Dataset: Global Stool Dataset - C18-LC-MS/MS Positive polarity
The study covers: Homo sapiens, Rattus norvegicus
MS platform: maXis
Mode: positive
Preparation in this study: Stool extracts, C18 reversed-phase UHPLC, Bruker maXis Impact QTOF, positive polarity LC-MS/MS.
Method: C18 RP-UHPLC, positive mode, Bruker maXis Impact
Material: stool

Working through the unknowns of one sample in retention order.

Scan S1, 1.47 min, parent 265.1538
103.0534 24 C8H7+
104.0593 9
120.0798 100 C8H10N+
121.0816 10
148.0746 9 C9H10NO+
165.1028 8 C9H13N2O+
221.1197 9
231.0759 11
246.0952 8
265.1559 10 C14H21N2O3+ precursor
Result: C14H21N2O3+; most likely C14H20N2O3 as [M+H]+. No structure assigned.

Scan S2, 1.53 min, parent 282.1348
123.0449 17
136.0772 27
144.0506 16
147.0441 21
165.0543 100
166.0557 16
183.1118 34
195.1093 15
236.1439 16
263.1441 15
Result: Composition C14H20NO5+; not identified further. A better scan would help confirm this.

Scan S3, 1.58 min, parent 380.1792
120.0801 100 C8H10N+
121.0839 23
136.0744 38 C8H10NO+
167.0799 26
188.1076 18 C12H14NO+
219.1490 34 C13H19N2O+
228.1299 18 C8H19N3NaO3+
277.1131 16 C12H18N2NaO4+
378.1095 16
378.1606 21
Result: Tentative composition C16H27N3NaO6+. Another ion of the same compound would help confirm this.

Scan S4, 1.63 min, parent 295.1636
119.0485 29 C8H7O+
120.0805 23 C8H10N+
121.0852 8
136.0748 100 C8H10NO+
137.0771 11
158.0797 8 C7H12NO3+
165.0527 8
165.0975 8
166.0849 21 C9H12NO2+
197.1286 9 C10H17N2O2+
Result: [M+H]+ of C15H22N2O4; a weak lead is H-Tyr-Leu-OH, CC(C)CC(NC(=O)C(N)Cc1ccc(O)cc1)C(=O)O or something close to it. Likely class: Carboxylic acids and derivatives.

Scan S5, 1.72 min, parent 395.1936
120.0808 40 C8H10N+
136.0741 100
210.1169 19
211.0805 25 C8H11N4O3+
219.1438 26 C8H19N4O3+
233.1455 23
245.1313 23
250.1201 26
285.0258 23
393.1693 27
Result: Tentative composition C18H27N4O6+. This spectrum alone may not be enough to confirm it.
Structure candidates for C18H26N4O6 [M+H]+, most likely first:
- 11% CC(NC(=O)C(Cc1ccccc1)NC(=O)C(NC(=O)CN)C(C)O)C(=O)O (in silico)
- 89% something else

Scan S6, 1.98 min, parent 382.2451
110.0716 62 C5H8N3+
111.0754 29
120.0816 38 C8H10N+
136.0756 34 C8H10NO+
166.0826 27 C4H12N3O4+
178.1322 51 C10H16N3+
206.1259 33
221.1279 27 C12H17N2O2+
223.1546 100 C11H19N4O+
237.1248 23
Result: Tentative composition C18H32N5O4+. A better scan would help confirm this.
Structure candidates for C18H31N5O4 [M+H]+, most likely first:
- 10% CCC(C)C(NC(=O)C(NC(=O)C(N)Cc1cnc[nH]1)C(C)CC)C(=O)O
- 8% CC(C)CC(NC(=O)C(CC(C)C)NC(=O)C(N)Cc1cnc[nH]1)C(=O)O
- 7% CC(C)CC(N)C(=O)NC(Cc1cnc[nH]1)C(=O)NC(CC(C)C)C(=O)O
- 7% CCC(C)C(NC(=O)C(N)Cc1cnc[nH]1)C(=O)NC(CC(C)C)C(=O)O
- 6% CCC(C)C(NC(=O)C(Cc1cnc[nH]1)NC(=O)C(N)CC(C)C)C(=O)O
- 62% something else

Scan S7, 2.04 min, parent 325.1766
146.0580 16
183.1097 15
189.1018 27 C11H13N2O+
207.1127 100 C11H15N2O2+
210.1116 53 C11H16NO3+
211.1139 20
213.0532 15
279.1735 18
323.1592 15
325.1778 64 C16H25N2O5+ precursor
Result: Tentative composition C16H25N2O5+. A better scan would help confirm this.

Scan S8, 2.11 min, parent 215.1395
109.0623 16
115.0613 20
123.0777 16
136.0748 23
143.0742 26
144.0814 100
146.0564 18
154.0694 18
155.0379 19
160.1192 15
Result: Unassigned.

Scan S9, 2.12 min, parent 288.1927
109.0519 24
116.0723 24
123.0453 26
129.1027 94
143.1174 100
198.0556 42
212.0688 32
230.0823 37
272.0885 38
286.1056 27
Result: Composition C13H26N3O4+; not identified further. A better scan would help confirm this. Some main peaks are unassigned, so the spectrum may be mixed.

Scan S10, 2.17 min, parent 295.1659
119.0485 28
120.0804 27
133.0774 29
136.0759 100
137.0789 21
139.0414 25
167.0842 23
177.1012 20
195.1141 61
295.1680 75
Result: Low-mass fragments fit 120.0804 C8H10N+.

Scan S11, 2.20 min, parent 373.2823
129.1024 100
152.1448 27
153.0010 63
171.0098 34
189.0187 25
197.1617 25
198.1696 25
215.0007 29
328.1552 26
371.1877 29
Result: Tentative composition C18H37N4O4+. A better scan would help confirm this. Some main peaks are unassigned, so the spectrum may be mixed.

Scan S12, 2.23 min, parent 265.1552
103.0543 43 C8H7+
115.0529 18 C9H7+
120.0447 20 C7H6NO+
120.0816 100 C8H10N+
158.0599 19
160.0974 19 C7H14NO3+
176.0698 29 C10H10NO2+
178.0862 18 C10H12NO2+
202.0913 18
218.0855 25
Result: Tentative composition C14H21N2O3+.

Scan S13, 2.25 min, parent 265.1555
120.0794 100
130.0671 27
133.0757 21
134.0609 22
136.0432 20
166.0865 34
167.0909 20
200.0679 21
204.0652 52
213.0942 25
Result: Tentative composition C14H21N2O3+. A better scan would help confirm this. Some main peaks are unassigned, so the spectrum may be mixed.

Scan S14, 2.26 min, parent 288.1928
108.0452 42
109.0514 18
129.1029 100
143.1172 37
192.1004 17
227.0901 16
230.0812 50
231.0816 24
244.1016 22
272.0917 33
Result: Tentative composition C13H26N3O4+. A better scan would help confirm this.

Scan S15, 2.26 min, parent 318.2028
114.0896 13
120.0810 10 C8H10N+
128.1033 15
129.0993 16
159.1133 100 C7H15N2O2+
160.1169 25
165.0080 11
173.1284 49 C8H17N2O2+
199.1797 10 C11H23N2O+
316.1473 12
Result: C14H28N3O5+; most likely C14H27N3O5 as [M+H]+. No structure assigned. A better scan would help confirm this.
Structure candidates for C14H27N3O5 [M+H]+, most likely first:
- 4% Val-Ser-Ile, CCC(C)C(NC(=O)C(CO)NC(=O)C(N)C(C)C)C(=O)O
- 3% Ser-Val-Ile, CCC(C)C(NC(=O)C(NC(=O)C(N)CO)C(C)C)C(=O)O
- 3% Ser-Val-Leu, CC(C)CC(NC(=O)C(NC(=O)C(N)CO)C(C)C)C(=O)O
- 90% something else

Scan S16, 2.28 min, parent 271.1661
98.0955 9 C6H12N+
126.0905 11 C7H12NO+
136.0755 29 C8H10NO+
144.1016 16 C7H14NO2+
152.0719 9
154.0866 23 C8H12NO2+
164.0740 9
171.1106 14
183.1475 8 C10H19N2O+
271.1651 100 C13H23N2O4+ precursor
Result: Tentative composition C13H23N2O4+. A better scan would help confirm this.

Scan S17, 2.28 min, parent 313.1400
162.0932 25
164.1069 24 C10H14NO+
180.1011 49 C10H14NO2+
190.0872 41 C11H12NO2+
192.1029 52 C11H14NO2+
208.0954 100 C11H14NO3+
218.0797 50 C12H12NO3+
235.1099 32
236.0944 46
260.0906 54 C14H14NO4+
Result: Tentative composition C14H21N2O6+. A better scan would help confirm this.

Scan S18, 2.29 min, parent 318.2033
114.0920 16 C6H12NO+
136.0766 7 C8H10NO+
146.0578 11
154.1254 7
159.1129 100 C7H15N2O2+
160.1173 6
173.1285 21 C8H17N2O2+
216.1036 7
225.1057 7
316.1145 7
Result: C14H28N3O5+; most likely C14H27N3O5 as [M+H]+. No structure assigned. A better scan would help confirm this.
Structure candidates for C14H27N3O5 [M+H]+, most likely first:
- 4% Val-Ser-Ile, CCC(C)C(NC(=O)C(CO)NC(=O)C(N)C(C)C)C(=O)O
- 3% Ser-Val-Ile, CCC(C)C(NC(=O)C(NC(=O)C(N)CO)C(C)C)C(=O)O
- 3% Ser-Val-Leu, CC(C)CC(NC(=O)C(NC(=O)C(N)CO)C(C)C)C(=O)O
- 90% something else

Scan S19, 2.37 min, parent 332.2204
101.0754 15
120.0815 17 C8H10N+
128.1082 22
158.0910 14 C6H12N3O2+
159.0924 25 C10H11N2+
173.1291 100 C8H17N2O2+
174.1298 17
186.1491 23 C10H20NO2+
187.1446 49 C9H19N2O2+
188.0705 18
Result: C15H30N3O5+; most likely C15H29N3O5 as [M+H]+. No structure assigned. A better scan would help confirm this.

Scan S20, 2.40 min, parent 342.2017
124.0759 34 C7H10NO+
136.0759 58 C8H10NO+
141.1048 35
169.0994 50 C13H13+
180.1029 38 C10H14NO2+
185.0925 31 C8H13N2O3+
186.1241 100 C8H16N3O2+
215.1441 47 C15H19O+
231.1142 29 C13H15N2O2+
340.1891 32
Result: Tentative composition C16H28N3O5+. Another ion of the same compound would help confirm this.

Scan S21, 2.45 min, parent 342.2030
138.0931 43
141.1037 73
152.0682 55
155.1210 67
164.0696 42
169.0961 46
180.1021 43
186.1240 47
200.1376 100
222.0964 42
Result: Unknown.

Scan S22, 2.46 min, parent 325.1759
107.0606 15 C6H7N2+
136.0744 6 C8H10NO+
159.0929 6
161.1083 7 C10H13N2+
189.1020 27 C11H13N2O+
207.1126 100 C11H15N2O2+
208.1159 8
210.1112 10 C11H16NO3+
225.1233 13 C11H17N2O3+
325.1769 67 C16H25N2O5+ precursor
Result: Tentative composition C16H25N2O5+.

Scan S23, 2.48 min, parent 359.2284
138.0904 27 C8H12NO+
140.0693 25 C7H10NO2+
143.1173 25 C7H15N2O+
156.1011 37 C8H14NO2+
183.1130 100 C9H15N2O2+
196.1443 54 C10H18N3O+
197.1277 48 C10H17N2O2+
201.1233 55 C9H17N2O3+
214.1552 23 C10H20N3O2+
262.1174 35
Result: Tentative composition C16H31N4O5+.

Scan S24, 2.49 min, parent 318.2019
110.0708 6 C5H8N3+
114.0926 25
120.0823 7
128.1082 10
136.0739 6
159.1124 100 C7H15N2O2+
160.1147 8
173.1282 47 C8H17N2O2+
219.1160 8
231.1746 6
Result: Tentative composition C14H28N3O5+.

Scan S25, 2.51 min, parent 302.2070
110.0708 18 C5H8N3+
120.0816 24 C8H10N+
129.1025 16 C6H13N2O+
136.0746 17 C8H10NO+
143.1178 100 C7H15N2O+
157.1367 23
185.0848 14
187.0976 16
188.0664 21 C6H10N3O4+
255.0688 23
Result: C14H28N3O4+; most likely C14H27N3O4 as [M+H]+. No structure assigned. A better scan would help confirm this.
Structure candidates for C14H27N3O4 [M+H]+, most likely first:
- 15% Val-Ala-Ile, CCC(C)C(NC(=O)C(C)NC(=O)C(N)C(C)C)C(=O)O
- 8% Gly-Ile-Ile, CCC(C)C(NC(=O)C(NC(=O)CN)C(C)CC)C(=O)O
- 7% Gly-Leu-Ile, CCC(C)C(NC(=O)C(CC(C)C)NC(=O)CN)C(=O)O
- 6% Gly-Ile-Leu, CCC(C)C(NC(=O)CN)C(=O)NC(CC(C)C)C(=O)O
- 4% Ala-Val-Leu, CC(C)CC(NC(=O)C(NC(=O)C(C)N)C(C)C)C(=O)O
- 60% something else

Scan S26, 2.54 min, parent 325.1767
101.0609 8
107.0601 10 C6H7N2+
129.1014 3
161.1048 3
189.1014 15 C11H13N2O+
207.1122 100 C11H15N2O2+
208.1156 11
210.1096 4
225.1228 6 C11H17N2O3+
325.1759 49 C16H25N2O5+ precursor
Result: Tentative composition C16H25N2O5+. A better scan would help confirm this.

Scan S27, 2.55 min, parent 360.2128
102.0555 20 C4H8NO2+
129.0660 20 C5H9N2O2+
138.0916 21 C8H12NO+
155.1167 24 C8H15N2O+
156.0796 21 C11H10N+
156.1015 24 C8H14NO2+
183.1114 94 C9H15N2O2+
197.1277 38 C10H17N2O2+
201.1224 100 C9H17N2O3+
215.1386 39 C10H19N2O3+
Result: Tentative composition C16H30N3O6+.
Structure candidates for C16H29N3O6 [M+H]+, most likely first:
- 7% Glu-Val-Leu, CC(C)CC(NC(=O)C(NC(=O)C(N)CCC(=O)O)C(C)C)C(=O)O
- 4% Leu-Glu-Val, CC(C)CC(N)C(=O)NC(CCC(=O)O)C(=O)NC(C(=O)O)C(C)C
- 89% something else

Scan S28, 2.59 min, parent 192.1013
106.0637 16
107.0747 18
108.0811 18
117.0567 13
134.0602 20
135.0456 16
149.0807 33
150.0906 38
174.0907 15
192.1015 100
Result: Composition C11H14NO2+; not identified further.

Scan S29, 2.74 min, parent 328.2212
110.0729 14
120.0806 22 C8H10N+
136.0760 14 C8H10NO+
170.1157 82
171.1201 17
180.1007 18 C10H14NO2+
210.1104 48 C11H16NO3+
215.1370 100 C10H19N2O3+
229.1541 82 C11H21N2O3+
326.1779 14
Result: Tentative composition C16H30N3O4+. A better scan would help confirm this.

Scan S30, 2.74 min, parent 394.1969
120.0801 100 C8H10N+
133.0290 12 C8H5O2+
136.0762 23 C8H10NO+
142.1196 13
166.0666 12
182.0849 14
187.1403 33
197.1267 18 C10H17N2O2+
215.1378 12 C10H19N2O3+
233.1627 28 C14H21N2O+
Result: C19H28N3O6+; most likely C19H27N3O6 as [M+H]+. No structure assigned. A better scan would help confirm this.
Structure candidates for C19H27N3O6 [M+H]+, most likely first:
- 6% Leu-Phe-Asp, CC(C)CC(N)C(=O)NC(Cc1ccccc1)C(=O)NC(CC(=O)O)C(=O)O
- 4% Phe-Leu-Asp, CC(C)CC(NC(=O)C(N)Cc1ccccc1)C(=O)NC(CC(=O)O)C(=O)O
- 3% Phe-Glu-Val, CC(C)C(NC(=O)C(CCC(=O)O)NC(=O)C(N)Cc1ccccc1)C(=O)O
- 3% Phe-Ile-Asp, CCC(C)C(NC(=O)C(N)Cc1ccccc1)C(=O)NC(CC(=O)O)C(=O)O
- 84% something else

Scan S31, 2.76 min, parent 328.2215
101.0609 22
120.0773 21 C3H10N3O2+
129.1032 28 C6H13N2O+
170.1159 100 C9H16NO2+
180.0997 26
185.1637 22 C10H21N2O+
210.1120 27 C11H16NO3+
215.1387 71 C10H19N2O3+
229.1531 41 C11H21N2O3+
326.1857 21
Result: C16H30N3O4+; most likely C16H29N3O4 as [M+H]+. No structure assigned. A better scan would help confirm this.
Structure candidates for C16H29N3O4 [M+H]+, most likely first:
- 8% Val-Leu-Pro, CC(C)CC(NC(=O)C(N)C(C)C)C(=O)N1CCCC1C(=O)O
- 7% Val-Ile-Pro, CCC(C)C(NC(=O)C(N)C(C)C)C(=O)N1CCCC1C(=O)O
- 4% Ile-Val-Pro, CCC(C)C(N)C(=O)NC(C(=O)N1CCCC1C(=O)O)C(C)C
- 81% something else

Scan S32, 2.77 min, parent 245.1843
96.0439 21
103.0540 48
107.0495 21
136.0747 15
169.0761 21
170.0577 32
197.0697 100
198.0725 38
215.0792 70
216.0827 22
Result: Tentative composition C12H25N2O3+. A better scan would help confirm this. Some main peaks are unassigned, so the spectrum may be mixed.

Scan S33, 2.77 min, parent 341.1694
162.0939 22
176.1019 28
193.0925 23
205.0951 37 C11H13N2O2+
239.1366 22 C12H19N2O3+
255.0635 31
297.0723 24
323.1575 32 C16H23N2O5+
339.1860 41
341.1687 100 C16H25N2O6+ precursor
Result: C16H25N2O6+; most likely C16H24N2O6 as [M+H]+. No structure assigned. A better scan would help confirm this.

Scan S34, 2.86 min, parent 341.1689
101.0602 11 C5H9O2+
123.0531 11
177.1009 11 C10H13N2O+
187.0856 26 C11H11N2O+
205.0962 54 C11H13N2O2+
241.1157 38 C11H17N2O4+
251.0719 12
255.0630 31
339.1508 18
341.1693 100 C16H25N2O6+ precursor
Result: C16H25N2O6+; most likely C16H24N2O6 as [M+H]+. No structure assigned. A better scan would help confirm this.
